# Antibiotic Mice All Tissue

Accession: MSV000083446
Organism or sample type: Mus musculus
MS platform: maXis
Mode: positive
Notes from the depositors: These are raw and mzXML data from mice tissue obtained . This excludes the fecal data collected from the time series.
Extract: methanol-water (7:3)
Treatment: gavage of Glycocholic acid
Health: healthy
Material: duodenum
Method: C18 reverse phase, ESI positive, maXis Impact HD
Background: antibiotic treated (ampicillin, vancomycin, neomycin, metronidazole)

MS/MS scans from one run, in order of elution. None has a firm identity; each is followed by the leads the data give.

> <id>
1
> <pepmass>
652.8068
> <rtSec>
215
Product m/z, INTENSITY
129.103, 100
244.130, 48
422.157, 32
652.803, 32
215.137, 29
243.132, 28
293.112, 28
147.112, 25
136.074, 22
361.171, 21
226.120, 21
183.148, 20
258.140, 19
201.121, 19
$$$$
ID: By mass alone: 147.112 C6H15N2O2+, 129.103 C6H13N2O+. Formula: undetermined. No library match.

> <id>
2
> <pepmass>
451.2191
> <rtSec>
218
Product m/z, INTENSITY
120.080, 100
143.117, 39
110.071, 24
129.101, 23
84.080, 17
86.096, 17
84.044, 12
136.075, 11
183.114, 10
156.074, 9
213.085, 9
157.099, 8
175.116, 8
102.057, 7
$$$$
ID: By mass alone: 120.080 C8H10N+, 86.096 C5H12N+, 84.080 C5H10N+, 84.044 C4H6NO+. Commonly read as 120.080 (phenylalanine immonium), 86.096 (leucine or isoleucine immonium), 84.080 (lysine or pipecolate immonium), though other structures fit. Formula: undetermined. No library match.

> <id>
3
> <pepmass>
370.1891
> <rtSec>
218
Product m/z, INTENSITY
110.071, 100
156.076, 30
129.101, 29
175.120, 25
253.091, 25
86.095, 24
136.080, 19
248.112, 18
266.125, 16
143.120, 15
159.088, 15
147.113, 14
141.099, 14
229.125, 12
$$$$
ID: By mass alone: 86.095 C5H12N+. Commonly read as 86.095 (leucine or isoleucine immonium), though other structures fit. Formula: undetermined. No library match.

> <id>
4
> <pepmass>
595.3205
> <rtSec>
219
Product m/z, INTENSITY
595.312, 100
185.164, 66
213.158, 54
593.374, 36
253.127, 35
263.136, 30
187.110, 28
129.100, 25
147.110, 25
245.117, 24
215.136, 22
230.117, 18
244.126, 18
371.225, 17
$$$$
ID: Formula: undetermined. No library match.

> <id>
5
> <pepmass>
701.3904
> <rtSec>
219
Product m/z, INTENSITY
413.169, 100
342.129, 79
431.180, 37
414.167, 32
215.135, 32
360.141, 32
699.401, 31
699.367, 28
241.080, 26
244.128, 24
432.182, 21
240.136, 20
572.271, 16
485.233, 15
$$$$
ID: Ranked ion formulas (unconfirmed): C38H52F3N4O5+ (score 0.18, explains 87%). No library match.

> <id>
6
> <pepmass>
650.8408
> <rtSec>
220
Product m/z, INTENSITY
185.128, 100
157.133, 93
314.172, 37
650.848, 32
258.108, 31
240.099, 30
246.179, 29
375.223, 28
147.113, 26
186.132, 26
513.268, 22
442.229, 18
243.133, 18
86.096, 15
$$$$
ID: By mass alone: 86.096 C5H12N+. Commonly read as 86.096 (leucine or isoleucine immonium), though other structures fit. Formula: undetermined. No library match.

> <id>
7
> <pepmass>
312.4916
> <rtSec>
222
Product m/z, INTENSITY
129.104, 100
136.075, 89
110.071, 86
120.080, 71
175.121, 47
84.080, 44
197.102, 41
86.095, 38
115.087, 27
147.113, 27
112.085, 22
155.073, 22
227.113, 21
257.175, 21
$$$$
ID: By mass alone: 86.095 C5H12N+, 84.080 C5H10N+. Commonly read as 86.095 (leucine or isoleucine immonium), 84.080 (lysine or pipecolate immonium), though other structures fit. Formula: undetermined. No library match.

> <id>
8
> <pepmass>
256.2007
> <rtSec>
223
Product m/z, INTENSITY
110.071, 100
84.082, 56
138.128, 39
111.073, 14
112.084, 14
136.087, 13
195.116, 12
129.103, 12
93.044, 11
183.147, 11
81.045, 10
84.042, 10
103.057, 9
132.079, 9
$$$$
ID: By mass alone: 138.128 C9H16N+, 84.082 C5H10N+, 81.045 C4H5N2+. Commonly read as 84.082 (lysine or pipecolate immonium), though other structures fit. Ranked ion formulas (unconfirmed): C13H26N3O2+ (score 0.22, explains 47%). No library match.

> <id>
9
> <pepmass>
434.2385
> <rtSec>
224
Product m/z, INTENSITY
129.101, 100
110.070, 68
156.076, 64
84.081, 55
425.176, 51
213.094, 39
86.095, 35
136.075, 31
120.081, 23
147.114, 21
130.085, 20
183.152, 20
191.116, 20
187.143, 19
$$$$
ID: By mass alone: 120.081 C8H10N+, 86.095 C5H12N+, 84.081 C5H10N+. Commonly read as 120.081 (phenylalanine immonium), 86.095 (leucine or isoleucine immonium), 84.081 (lysine or pipecolate immonium), though other structures fit. Formula: undetermined. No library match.

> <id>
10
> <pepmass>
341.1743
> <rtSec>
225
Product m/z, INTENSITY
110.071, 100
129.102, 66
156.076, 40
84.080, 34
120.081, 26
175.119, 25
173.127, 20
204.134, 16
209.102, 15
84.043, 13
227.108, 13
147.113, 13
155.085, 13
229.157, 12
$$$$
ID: By mass alone: 155.085 C12H11+, 120.081 C8H10N+, 84.080 C5H10N+. Commonly read as 120.081 (phenylalanine immonium), 84.080 (lysine or pipecolate immonium), though other structures fit. Formula: undetermined. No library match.

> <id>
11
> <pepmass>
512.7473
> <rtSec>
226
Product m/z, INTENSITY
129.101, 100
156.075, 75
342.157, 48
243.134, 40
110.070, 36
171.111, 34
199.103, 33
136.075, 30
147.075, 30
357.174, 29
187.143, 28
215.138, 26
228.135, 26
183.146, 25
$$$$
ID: Formula: undetermined. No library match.

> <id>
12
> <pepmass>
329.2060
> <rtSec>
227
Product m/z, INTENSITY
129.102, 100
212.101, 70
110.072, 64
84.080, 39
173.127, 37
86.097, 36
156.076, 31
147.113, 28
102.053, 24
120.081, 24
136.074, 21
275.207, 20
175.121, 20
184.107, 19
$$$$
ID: By mass alone: 120.081 C8H10N+, 102.053 C4H8NO2+, 86.097 C5H12N+, 84.080 C5H10N+. Commonly read as 120.081 (phenylalanine immonium), 86.097 (leucine or isoleucine immonium), 84.080 (lysine or pipecolate immonium), though other structures fit. Formula: undetermined. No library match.

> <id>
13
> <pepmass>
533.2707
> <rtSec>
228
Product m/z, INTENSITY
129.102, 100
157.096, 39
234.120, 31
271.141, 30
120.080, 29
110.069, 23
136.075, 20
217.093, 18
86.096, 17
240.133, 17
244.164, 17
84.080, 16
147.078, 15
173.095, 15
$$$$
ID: By mass alone: 86.096 C5H12N+, 84.080 C5H10N+. Commonly read as 86.096 (leucine or isoleucine immonium), 84.080 (lysine or pipecolate immonium), though other structures fit. Formula: undetermined. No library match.

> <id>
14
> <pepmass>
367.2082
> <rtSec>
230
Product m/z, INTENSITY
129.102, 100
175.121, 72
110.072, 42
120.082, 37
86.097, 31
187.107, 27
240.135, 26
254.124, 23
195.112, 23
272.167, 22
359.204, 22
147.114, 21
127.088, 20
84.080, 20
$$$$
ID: By mass alone: 120.082 C8H10N+, 86.097 C5H12N+, 84.080 C5H10N+. Commonly read as 120.082 (phenylalanine immonium), 86.097 (leucine or isoleucine immonium), 84.080 (lysine or pipecolate immonium), though other structures fit. Formula: undetermined. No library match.

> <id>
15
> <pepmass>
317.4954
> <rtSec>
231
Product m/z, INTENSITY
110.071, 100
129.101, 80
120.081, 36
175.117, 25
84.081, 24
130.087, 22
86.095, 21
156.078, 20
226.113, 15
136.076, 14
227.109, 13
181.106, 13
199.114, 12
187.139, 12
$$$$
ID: By mass alone: 86.095 C5H12N+, 84.081 C5H10N+. Commonly read as 86.095 (leucine or isoleucine immonium), 84.081 (lysine or pipecolate immonium), though other structures fit. Formula: undetermined. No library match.

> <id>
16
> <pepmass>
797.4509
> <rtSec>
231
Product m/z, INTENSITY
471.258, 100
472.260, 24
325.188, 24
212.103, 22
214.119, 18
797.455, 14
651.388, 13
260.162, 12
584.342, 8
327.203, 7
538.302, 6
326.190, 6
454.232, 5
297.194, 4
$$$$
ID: C35H61N10O11+; most likely C35H60N10O11 as [M+H]+. No structure assigned. Estimated probability 0.71.
Fragment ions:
  797.455 C35H61N10O11+ precursor
  297.194 C19H25N2O+
  212.103 C9H14N3O3+

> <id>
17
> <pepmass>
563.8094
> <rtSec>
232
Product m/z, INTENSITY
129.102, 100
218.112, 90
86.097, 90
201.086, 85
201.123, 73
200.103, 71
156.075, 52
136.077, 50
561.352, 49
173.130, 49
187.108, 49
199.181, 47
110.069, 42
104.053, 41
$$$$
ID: By mass alone: 86.097 C5H12N+. Commonly read as 86.097 (leucine or isoleucine immonium), though other structures fit. Formula: undetermined. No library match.

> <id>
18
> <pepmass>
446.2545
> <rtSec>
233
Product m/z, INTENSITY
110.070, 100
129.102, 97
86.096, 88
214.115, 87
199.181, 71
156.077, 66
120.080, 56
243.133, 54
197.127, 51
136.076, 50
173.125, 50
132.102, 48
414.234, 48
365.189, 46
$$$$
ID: Tentative composition C25H36NO6+. This spectrum alone may not be enough to confirm it. Much of the strong signal is not assigned to this ion.

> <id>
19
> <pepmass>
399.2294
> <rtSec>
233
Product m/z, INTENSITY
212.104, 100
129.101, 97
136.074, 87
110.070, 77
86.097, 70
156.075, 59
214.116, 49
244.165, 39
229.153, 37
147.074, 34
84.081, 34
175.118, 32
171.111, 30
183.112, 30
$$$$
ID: By mass alone: 86.097 C5H12N+, 84.081 C5H10N+. Commonly read as 86.097 (leucine or isoleucine immonium), 84.081 (lysine or pipecolate immonium), though other structures fit. Formula: undetermined. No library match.

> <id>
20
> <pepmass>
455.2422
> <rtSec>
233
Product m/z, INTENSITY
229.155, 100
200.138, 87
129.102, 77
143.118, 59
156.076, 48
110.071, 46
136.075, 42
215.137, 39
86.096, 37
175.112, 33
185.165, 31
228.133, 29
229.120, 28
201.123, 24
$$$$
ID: By mass alone: 143.118 C7H15N2O+, 86.096 C5H12N+. Commonly read as 86.096 (leucine or isoleucine immonium), though other structures fit. Formula: undetermined. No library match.

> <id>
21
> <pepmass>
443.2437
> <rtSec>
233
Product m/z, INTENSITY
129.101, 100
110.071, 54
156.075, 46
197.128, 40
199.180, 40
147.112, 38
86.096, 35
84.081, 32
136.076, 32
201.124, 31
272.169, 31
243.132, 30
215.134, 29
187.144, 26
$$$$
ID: By mass alone: 136.076 C8H10NO+, 86.096 C5H12N+, 84.081 C5H10N+. Commonly read as 136.076 (tyrosine immonium), 86.096 (leucine or isoleucine immonium), 84.081 (lysine or pipecolate immonium), though other structures fit. Formula: undetermined. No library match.

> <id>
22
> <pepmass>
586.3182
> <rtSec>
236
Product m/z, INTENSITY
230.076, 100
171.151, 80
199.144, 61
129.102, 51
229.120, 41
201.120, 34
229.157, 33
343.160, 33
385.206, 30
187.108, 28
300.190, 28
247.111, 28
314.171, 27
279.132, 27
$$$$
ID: By mass alone: 129.102 C6H13N2O+. Formula: undetermined. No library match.

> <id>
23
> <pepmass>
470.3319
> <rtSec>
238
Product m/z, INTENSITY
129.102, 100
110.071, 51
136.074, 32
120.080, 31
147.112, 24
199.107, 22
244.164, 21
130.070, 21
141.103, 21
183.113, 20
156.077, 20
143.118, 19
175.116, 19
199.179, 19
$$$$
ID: Formula: undetermined. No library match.

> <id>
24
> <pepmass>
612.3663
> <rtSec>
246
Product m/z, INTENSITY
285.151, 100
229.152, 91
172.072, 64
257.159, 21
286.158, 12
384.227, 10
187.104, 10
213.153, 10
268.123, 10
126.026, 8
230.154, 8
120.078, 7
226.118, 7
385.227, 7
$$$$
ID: C28H50N7O8+; most likely C28H49N7O8 as [M+H]+. No structure assigned. Estimated probability 0.86.
Fragment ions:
  385.227 C14H33N4O8+
  268.123 C7H18N5O6+
  257.159 C11H21N4O3+
  226.118 C10H16N3O3+

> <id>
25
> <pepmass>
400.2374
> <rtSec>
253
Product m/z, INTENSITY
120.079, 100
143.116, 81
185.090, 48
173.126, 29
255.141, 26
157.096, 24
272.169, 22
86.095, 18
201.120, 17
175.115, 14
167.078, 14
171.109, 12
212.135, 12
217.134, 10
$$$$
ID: By mass alone: 86.095 C5H12N+. Commonly read as 86.095 (leucine or isoleucine immonium), though other structures fit. Formula: undetermined. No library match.

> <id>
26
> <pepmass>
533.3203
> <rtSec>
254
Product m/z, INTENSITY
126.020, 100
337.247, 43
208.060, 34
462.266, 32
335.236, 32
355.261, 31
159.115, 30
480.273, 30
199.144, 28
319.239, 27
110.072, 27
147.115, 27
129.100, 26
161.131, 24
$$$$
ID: [M+NH4]+ of C26H45NO7S; a weak lead is Taurocholic acid, CC(CCC(=O)NCCS(=O)(=O)O)C1CCC2C3C(O)CC4CC(O)CCC4(C)C3CC(O)C12C or something close to it. Estimated probability 0.59.
Fragment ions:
  480.273 C26H42NO5S+
  462.266 C26H40NO4S+
  355.261 C24H35O2+
  337.247 C19H33N2O3+
  208.060 C10H10NO4+
  199.144 C10H19N2O2+
  161.131 C12H17+
  159.115 C12H15+

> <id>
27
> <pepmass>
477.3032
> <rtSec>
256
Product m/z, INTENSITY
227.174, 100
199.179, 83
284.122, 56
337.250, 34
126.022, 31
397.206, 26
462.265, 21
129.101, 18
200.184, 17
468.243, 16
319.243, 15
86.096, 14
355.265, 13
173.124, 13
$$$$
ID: By mass alone: 86.096 C5H12N+. Formula: undetermined. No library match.

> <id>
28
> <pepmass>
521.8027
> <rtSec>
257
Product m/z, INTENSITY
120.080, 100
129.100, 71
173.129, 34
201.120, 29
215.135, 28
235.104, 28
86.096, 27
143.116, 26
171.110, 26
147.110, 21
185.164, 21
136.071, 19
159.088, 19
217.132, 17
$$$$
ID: By mass alone: 120.080 C8H10N+, 86.096 C5H12N+. Commonly read as 120.080 (phenylalanine immonium), 86.096 (leucine or isoleucine immonium), though other structures fit. Formula: undetermined. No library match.

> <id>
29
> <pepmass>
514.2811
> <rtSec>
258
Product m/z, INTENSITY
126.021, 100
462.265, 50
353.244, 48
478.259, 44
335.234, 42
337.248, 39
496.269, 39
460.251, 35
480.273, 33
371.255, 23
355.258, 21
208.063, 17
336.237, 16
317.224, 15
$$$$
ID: C26H44NO7S+; most likely C26H43NO7S as [M+H]+. No structure assigned. Class: Steroids and steroid derivatives. Estimated probability 0.85.
Ranked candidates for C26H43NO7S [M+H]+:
  12% CC(CCC(=O)NCCS(=O)(=O)O)C1CCC2C3C(=O)C(O)C4CC(O)CCC4(C)C3CCC12C (in silico)
  5% 7-oxo-taurodeoxycholate, CC(CCC(=O)NCCS(=O)(=O)O)C1CCC2C3C(=O)CC4CC(O)CCC4(C)C3CC(O)C12C
  83% something else
Fragment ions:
  496.269 C26H42NO6S+
  478.259 C26H40NO5S+
  460.251 C26H38NO4S+
  371.255 C24H35O3+
  353.244 C24H33O2+
  337.248 C24H33O+
  335.234 C24H31O+
  317.224 C24H29+
  208.063 C7H14NO4S+
  126.021 C2H8NO3S+
